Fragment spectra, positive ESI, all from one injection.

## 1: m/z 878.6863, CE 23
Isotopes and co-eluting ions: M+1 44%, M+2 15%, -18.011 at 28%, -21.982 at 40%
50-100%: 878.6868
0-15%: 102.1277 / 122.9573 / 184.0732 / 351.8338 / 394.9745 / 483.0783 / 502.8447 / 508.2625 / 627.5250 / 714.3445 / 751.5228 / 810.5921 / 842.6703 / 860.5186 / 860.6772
Neutral losses: H2O to 860.6772. Eluted at 8.7 min.

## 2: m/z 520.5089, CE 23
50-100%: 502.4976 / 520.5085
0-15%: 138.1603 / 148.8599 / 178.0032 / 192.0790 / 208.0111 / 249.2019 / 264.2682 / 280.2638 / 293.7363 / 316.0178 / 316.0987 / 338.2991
Ion formula probably C34H66NO2+. This scan alone may not settle the call. The spectrum may be mixed. Eluted at 8.7 min.
Peak assignments: m/z 264.2682 C18H34N+ | m/z 280.2638 C18H34NO+ | m/z 502.4976 C34H64NO+ (H2O lost) | m/z 520.5085 precursor

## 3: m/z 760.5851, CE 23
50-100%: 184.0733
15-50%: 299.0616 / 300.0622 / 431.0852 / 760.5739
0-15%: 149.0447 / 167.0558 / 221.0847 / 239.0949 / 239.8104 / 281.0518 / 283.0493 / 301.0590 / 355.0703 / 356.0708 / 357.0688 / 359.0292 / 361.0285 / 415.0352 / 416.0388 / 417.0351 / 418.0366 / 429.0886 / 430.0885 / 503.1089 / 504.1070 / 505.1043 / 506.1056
C42H83NO8P+; most likely C42H82NO8P as [M+H]+. No structure assigned. The spectrum may be mixed. Eluted at 10.9 min.

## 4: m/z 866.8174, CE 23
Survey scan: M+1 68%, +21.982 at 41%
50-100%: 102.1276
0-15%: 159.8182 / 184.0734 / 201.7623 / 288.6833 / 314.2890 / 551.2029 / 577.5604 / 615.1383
Ion formula probably C54H108NO6+. Eluted at 11.2 min.
Peak assignments: m/z 184.0734 C9H12O4+•

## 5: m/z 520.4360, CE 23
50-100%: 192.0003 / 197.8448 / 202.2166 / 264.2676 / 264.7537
Ion formula probably C32H58NO4+. Some main peaks are unassigned, so the spectrum may be mixed. The spectrum may be mixed. Eluted at 11.0 min.

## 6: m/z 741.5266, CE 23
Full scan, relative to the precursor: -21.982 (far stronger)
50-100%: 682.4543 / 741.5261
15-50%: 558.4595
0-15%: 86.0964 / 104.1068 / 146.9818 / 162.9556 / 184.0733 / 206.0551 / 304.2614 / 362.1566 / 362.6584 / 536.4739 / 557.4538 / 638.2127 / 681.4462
Ion formula probably C41H75NO8P+. What was isolated is the M+1 isotope of that ion. Eluted at 6.8 min.

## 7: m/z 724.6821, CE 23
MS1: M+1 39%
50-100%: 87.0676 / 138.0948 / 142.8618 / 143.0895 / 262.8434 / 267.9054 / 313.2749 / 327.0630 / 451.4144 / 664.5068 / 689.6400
Ion formula probably C45H90NO5+. Eluted at 10.4 min.

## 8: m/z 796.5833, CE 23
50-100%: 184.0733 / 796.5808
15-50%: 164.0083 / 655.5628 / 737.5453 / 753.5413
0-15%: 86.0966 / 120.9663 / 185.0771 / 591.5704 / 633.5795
Ion formula probably C45H83NO8P+. The spectrum may be mixed. Eluted at 8.4 min.
Peak assignments: m/z 184.0733 C5H15NO4P+ | m/z 753.5413 C43H78O8P+ (C2H5N lost) | m/z 796.5808 precursor

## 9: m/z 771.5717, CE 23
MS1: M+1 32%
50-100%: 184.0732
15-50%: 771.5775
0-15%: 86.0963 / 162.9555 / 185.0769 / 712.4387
Ion formula probably C43H81NO8P+. Eluted at 7.1 min.

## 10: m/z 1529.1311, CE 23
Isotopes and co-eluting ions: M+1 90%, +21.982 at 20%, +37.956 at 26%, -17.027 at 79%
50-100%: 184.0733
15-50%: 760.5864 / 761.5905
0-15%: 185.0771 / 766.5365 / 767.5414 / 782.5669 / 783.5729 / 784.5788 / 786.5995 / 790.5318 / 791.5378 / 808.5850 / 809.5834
Ion formula probably C84H160N3O16P2+. Eluted at 7.7 min.
Peak assignments: m/z 184.0733 C5H15NO4P+

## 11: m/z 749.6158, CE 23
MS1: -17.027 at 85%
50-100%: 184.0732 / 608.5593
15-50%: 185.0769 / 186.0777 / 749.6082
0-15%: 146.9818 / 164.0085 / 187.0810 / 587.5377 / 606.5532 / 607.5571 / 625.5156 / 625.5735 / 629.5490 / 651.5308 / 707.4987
Tentatively the lipid PC O-33:1 (C41H82NO7P, [M+NH4]+). This ion alone may not settle the call. Eluted at 7.9 min.
Peak assignments: m/z 184.0732 C5H15NO4P+ | m/z 608.5593 C38H74NO4+ (C3H12NO3P lost) | m/z 625.5156 C34H74O7P+ (C7H12N2 lost) | m/z 651.5308 C36H76O7P+ (C5H10N2 lost) | m/z 749.6082 precursor

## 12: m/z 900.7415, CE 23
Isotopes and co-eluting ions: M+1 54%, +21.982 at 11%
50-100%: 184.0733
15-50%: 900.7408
Ion formula C52H103NO8P+; adduct and structure open. This scan alone may not settle the call. Eluted at 10.1 min.
Peak assignments: m/z 184.0733 C5H15NO4P+ | m/z 900.7408 precursor

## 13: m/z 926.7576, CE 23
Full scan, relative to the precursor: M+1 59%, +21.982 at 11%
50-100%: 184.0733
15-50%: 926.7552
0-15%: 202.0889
Probably PC 46:2, C54H104NO8P, as [M+H]+. Eluted at 10.2 min.
Peak assignments: m/z 184.0733 C5H15NO4P+ | m/z 926.7552 precursor

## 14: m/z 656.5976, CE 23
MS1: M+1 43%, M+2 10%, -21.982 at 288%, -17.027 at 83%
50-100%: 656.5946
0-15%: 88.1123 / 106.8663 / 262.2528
Probably Cer 41:2;O2, C41H79NO3, as [M+Na]+. This ion alone may not settle the call. Eluted at 8.7 min.
Peak assignments: m/z 88.1123 C5H14N+ | m/z 262.2528 C18H32N+ | m/z 656.5946 precursor

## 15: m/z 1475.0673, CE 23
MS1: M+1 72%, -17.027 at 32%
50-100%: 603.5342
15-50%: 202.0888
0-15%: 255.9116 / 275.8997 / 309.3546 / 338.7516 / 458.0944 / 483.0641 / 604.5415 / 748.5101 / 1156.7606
Ion formula probably C81H154NO17P2+. Some main peaks are unassigned, so the spectrum may be mixed. Eluted at 11.0 min.

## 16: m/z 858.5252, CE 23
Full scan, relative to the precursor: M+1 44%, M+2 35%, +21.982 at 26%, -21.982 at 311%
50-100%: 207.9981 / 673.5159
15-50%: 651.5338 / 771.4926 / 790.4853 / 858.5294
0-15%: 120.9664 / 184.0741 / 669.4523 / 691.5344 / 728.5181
C46H78NNaO10P+; most likely C46H78NO10P as [M+Na]+. No structure assigned. Likely class: Glycerophospholipids. Eluted at 6.9 min.
Peak assignments: m/z 207.9981 C3H8NNaO6P+ | m/z 771.4926 C43H73NaO8P+ (C3H5NO2 lost) | m/z 858.5294 precursor

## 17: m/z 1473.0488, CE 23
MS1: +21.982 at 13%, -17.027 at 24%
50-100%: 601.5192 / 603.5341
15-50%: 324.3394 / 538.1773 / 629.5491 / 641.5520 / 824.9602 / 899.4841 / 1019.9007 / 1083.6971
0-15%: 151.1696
Ion formula probably C81H152NO17P2+. This scan alone may not settle the call. Some main peaks are unassigned, so the spectrum may be mixed. Eluted at 10.7 min.

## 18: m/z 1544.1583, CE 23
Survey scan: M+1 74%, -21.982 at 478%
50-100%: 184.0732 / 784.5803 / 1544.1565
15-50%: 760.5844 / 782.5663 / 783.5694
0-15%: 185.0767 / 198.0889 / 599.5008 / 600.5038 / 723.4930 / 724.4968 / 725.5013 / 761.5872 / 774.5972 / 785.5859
Ion formula C86H165N2O16P2+; adduct and structure open. This ion alone may not settle the call. Some main peaks are unassigned, so the spectrum may be mixed. Eluted at 7.5 min.

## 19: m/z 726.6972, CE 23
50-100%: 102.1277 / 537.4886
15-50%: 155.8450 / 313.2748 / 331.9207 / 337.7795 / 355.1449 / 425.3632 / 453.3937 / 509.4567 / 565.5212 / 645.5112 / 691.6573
Ion formula probably C45H92NO5+. Some main peaks are unassigned, so the spectrum may be mixed. The spectrum may be mixed. Eluted at 10.8 min.

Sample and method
Organism: Homo sapiens
Acquired on: Thermo Orbitrap Exploris 240
Preparation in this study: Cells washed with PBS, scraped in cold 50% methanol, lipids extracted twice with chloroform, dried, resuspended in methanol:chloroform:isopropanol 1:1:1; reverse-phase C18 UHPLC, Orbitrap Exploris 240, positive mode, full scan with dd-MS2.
Strain: HFF-hTERT fibroblasts
Material: cultured fibroblast cells
Time: 48 hours post infection
Treatment: HCMV infection (TB40/E-GFP)
Study: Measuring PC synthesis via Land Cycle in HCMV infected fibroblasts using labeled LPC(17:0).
